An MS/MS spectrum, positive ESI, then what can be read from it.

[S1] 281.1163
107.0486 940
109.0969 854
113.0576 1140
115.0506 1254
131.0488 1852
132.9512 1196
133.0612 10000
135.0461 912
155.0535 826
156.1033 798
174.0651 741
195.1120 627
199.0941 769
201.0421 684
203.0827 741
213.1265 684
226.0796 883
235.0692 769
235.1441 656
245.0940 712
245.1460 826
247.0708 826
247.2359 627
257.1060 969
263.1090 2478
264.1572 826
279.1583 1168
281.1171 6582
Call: Composition C18H17O3+; not identified further. Retention 4.0 min.

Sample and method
Species: Homo sapiens
Instrument: maXis impact HD
Preparation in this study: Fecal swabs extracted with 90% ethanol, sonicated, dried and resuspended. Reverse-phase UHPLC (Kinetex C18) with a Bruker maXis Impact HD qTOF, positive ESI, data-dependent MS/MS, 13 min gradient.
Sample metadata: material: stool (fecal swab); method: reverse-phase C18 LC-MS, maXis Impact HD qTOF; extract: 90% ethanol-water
Project: American Gut Phase 1 - Metabolomics
